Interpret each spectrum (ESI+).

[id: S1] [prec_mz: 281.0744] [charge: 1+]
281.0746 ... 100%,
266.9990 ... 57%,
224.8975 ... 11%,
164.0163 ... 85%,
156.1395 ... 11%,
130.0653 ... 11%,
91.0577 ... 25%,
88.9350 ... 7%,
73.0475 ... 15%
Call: Tentative composition C16H13N2OS+. tR 3.2 min.

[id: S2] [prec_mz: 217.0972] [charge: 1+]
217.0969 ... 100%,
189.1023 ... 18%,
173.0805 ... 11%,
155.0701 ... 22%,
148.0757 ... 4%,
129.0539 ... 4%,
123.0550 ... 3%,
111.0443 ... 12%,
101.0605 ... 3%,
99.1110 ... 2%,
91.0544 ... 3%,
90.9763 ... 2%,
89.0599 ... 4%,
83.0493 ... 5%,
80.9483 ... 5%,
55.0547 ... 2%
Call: C12H13N2O2+; most likely C12H12N2O2 as [M+H]+. No structure assigned. tR 3.6 min.
Peaks: 55.0547 C4H7+ (loss of C8H6N2O2); 83.0493 C5H7O+ (loss of C7H6N2O); 91.0544 C7H7+ (loss of C5H6N2O2); 101.0605 C5H9O2+ (loss of C7H4N2); 111.0443 C6H7O2+ (loss of C6H6N2); 123.0550 C6H7N2O+ (loss of C6H6O); 148.0757 C9H10NO+ (loss of C3H3NO); 189.1023 C11H13N2O+ (loss of CO); 217.0969 precursor

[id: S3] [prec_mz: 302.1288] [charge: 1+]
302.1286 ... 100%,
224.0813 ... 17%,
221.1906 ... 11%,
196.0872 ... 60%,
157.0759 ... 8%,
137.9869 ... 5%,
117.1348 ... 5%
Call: Tentative composition C19H16N3O+. tR 4.6 min.
Peaks: 157.0759 C10H9N2+ (loss of C9H7NO); 196.0872 C12H10N3+ (loss of C7H6O); 224.0813 C13H10N3O+ (loss of C6H6); 302.1286 precursor

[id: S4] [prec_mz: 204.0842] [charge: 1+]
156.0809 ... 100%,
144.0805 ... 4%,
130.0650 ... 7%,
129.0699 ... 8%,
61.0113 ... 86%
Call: C12H14NS+; most likely C12H13NS as [M+H]+. No structure assigned. tR 3.5 min.
Peaks: 61.0113 C2H5S+ (loss of C10H9N); 129.0699 C10H9+ (loss of C2H5NS); 130.0650 C9H8N+ (loss of C3H6S); 156.0809 C11H10N+ (loss of CH4S)

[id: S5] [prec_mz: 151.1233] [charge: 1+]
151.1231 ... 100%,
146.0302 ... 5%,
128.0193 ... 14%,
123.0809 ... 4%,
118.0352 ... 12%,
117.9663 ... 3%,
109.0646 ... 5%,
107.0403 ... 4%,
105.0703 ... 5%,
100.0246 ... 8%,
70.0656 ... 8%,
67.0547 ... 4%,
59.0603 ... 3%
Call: Tentative composition C9H15N2+. Another ion of the same compound would help confirm this. tR 1.5 min.

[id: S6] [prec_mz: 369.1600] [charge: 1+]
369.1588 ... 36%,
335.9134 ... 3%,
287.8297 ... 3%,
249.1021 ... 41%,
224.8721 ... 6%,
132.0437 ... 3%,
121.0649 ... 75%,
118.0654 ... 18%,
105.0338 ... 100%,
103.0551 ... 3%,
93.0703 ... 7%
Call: Formula candidates: C24H21N2O2+ 0.78. The first would be C24H20N2O2 as [M+H]+. Assuming C24H21N2O2+: fragment formulas: 249.1021 C16H13N2O+, 121.0649 C8H9O+, 118.0654 C8H8N+, 105.0338 C7H5O+, 93.0703 C7H9+. tR 3.8 min.

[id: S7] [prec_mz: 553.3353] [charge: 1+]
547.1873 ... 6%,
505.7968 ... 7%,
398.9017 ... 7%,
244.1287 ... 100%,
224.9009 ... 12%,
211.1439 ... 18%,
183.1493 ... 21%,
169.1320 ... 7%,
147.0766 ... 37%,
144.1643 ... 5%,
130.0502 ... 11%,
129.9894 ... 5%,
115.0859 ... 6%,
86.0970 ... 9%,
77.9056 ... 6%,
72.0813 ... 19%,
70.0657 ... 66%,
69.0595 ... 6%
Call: [M+H]+ of C26H44N6O7; a weak lead is CC(C)CC(N)C(=O)N1CCCC1C(=O)NC(C(=O)N1CCCC1C(=O)NC(CCC(N)=O)C(=O)O)C(C)C or something close to it. tR 2.2 min.
Peaks: 70.0657 C4H8N+; 72.0813 C4H10N+; 86.0970 C5H12N+; 115.0859 C5H11N2O+; 130.0502 C5H8NO3+; 147.0766 C5H11N2O3+; 183.1493 C10H19N2O+; 211.1439 C11H19N2O2+; 244.1287 C10H18N3O4+
Structure candidates for C26H44N6O7 [M+H]+, most likely first: CC(C)CC(N)C(=O)N1CCCC1C(=O)NC(C(=O)N1CCCC1C(=O)NC(CCC(N)=O)C(=O)O)C(C)C: 53%; other: 47%

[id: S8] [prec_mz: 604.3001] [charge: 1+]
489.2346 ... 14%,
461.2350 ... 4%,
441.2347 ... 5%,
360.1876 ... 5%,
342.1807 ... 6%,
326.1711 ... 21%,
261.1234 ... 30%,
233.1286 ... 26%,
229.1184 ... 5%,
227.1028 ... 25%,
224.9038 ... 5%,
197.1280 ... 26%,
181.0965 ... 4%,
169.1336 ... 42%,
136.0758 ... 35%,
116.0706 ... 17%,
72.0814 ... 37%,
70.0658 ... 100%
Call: [M+H]+ of C29H41N5O9; probably beta-casochemotide-1, CC(C)C(NC(=O)C1CCCN1C(=O)C(N)Cc1ccc(O)cc1)C(=O)NC(CCC(=O)O)C(=O)N1CCCC1C(=O)O or a near isomer. Likely class: Polypeptides. tR 2.2 min.
Peaks: 70.0658 C4H8N+; 72.0814 C4H10N+; 116.0706 C5H10NO2+; 136.0758 C8H10NO+; 169.1336 C9H17N2O+; 197.1280 C10H17N2O2+; 227.1028 C10H15N2O4+; 229.1184 C10H17N2O4+; 233.1286 C13H17N2O2+; 261.1234 C14H17N2O3+; 326.1711 C15H24N3O5+; 342.1807 C19H24N3O3+; 360.1876 C14H26N5O6+; 441.2347 C20H33N4O7+ (loss of C9H9NO2); 489.2346 C24H33N4O7+ (loss of C5H9NO2)
Structure candidates for C29H41N5O9 [M+H]+, most likely first: beta-casochemotide-1, CC(C)C(NC(=O)C1CCCN1C(=O)C(N)Cc1ccc(O)cc1)C(=O)NC(CCC(=O)O)C(=O)N1CCCC1C(=O)O: 77%; other: 23%

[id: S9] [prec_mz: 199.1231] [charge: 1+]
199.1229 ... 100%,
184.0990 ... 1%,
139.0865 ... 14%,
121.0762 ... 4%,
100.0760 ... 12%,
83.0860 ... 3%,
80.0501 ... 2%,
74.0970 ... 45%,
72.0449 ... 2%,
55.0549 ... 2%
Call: C13H15N2+; most likely C13H14N2 as [M+H]+. No structure assigned. tR 4.2 min.

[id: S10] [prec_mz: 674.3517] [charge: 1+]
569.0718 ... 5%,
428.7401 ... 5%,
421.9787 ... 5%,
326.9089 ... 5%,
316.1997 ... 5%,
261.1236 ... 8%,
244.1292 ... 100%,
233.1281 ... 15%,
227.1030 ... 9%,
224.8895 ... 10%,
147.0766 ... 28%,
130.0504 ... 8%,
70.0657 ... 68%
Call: [M+H]+ of C32H47N7O9; a weak lead is CC(N)C(=O)NC(C(=O)N1CCCC1C(=O)NC(Cc1ccc(O)cc1)C(=O)N1CCCC1C(=O)NC(CCC(N)=O)C(=O)O)C(C)C or something close to it. Likely class: Carboxylic acids and derivatives. tR 2.1 min.
Peaks: 70.0657 C4H8N+; 130.0504 C5H8NO3+; 147.0766 C5H11N2O3+; 227.1030 C10H15N2O4+; 233.1281 C13H17N2O2+; 244.1292 C10H18N3O4+; 261.1236 C14H17N2O3+
Structure candidates for C32H47N7O9 [M+H]+, most likely first: CC(N)C(=O)NC(C(=O)N1CCCC1C(=O)NC(Cc1ccc(O)cc1)C(=O)N1CCCC1C(=O)NC(CCC(N)=O)C(=O)O)C(C)C: 55%; other: 45%

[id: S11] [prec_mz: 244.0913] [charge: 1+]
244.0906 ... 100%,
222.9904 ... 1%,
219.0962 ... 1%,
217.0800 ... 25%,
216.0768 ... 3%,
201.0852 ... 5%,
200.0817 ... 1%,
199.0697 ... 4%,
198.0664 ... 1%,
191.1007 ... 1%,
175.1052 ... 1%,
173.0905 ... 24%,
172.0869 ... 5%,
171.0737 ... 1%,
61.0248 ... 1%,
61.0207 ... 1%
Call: Tentative composition C12H11N4O2+. The selected precursor is its M+1 isotope peak. tR 2.9 min.

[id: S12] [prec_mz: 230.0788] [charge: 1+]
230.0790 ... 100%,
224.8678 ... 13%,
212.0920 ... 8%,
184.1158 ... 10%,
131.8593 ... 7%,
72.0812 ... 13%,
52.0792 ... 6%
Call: Ion formula C11H13NNaO3+; adduct and structure open. Another ion of the same compound would help confirm this. tR 1.1 min.

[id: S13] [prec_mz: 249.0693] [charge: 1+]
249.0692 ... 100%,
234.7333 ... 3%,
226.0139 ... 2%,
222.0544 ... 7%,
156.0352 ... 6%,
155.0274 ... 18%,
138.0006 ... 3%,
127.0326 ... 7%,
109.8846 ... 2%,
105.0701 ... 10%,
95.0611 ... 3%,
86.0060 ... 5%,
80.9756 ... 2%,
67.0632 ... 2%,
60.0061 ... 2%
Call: C12H13N2O2S+; most likely C12H12N2O2S as [M+H]+. No structure assigned. tR 3.3 min.
Peaks: 86.0060 C3H4NS+ (loss of C9H9NO2); 95.0611 C5H7N2+ (loss of C7H6O2S); 105.0701 C8H9+ (loss of C4H4N2O2S); 127.0326 C5H7N2S+ (loss of C7H6O2); 138.0006 C6H4NOS+ (loss of C6H9NO); 155.0274 C6H7N2OS+ (loss of C6H6O); 156.0352 C6H8N2OS+•; 249.0692 precursor

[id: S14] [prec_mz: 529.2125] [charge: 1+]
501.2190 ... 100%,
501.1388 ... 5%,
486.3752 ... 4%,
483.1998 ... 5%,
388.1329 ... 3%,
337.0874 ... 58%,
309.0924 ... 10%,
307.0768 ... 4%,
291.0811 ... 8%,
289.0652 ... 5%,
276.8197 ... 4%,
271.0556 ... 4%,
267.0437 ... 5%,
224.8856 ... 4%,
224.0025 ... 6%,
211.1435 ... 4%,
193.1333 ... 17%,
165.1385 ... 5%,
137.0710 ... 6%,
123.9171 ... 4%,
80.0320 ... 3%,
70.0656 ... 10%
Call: Mass differences fit CO to 501.2190. Small ions: 165.1385 C10H17N2+, 137.0710 C7H9N2O+, 70.0656 C4H8N+. tR 2.3 min.

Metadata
Source: Escherichia coli
Instrument: Q Exactive HF
Preparation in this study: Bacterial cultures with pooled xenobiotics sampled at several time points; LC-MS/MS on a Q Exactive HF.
Sample: time: time point 7; method: Q Exactive HF; treatment: control (no xenobiotics)
Project: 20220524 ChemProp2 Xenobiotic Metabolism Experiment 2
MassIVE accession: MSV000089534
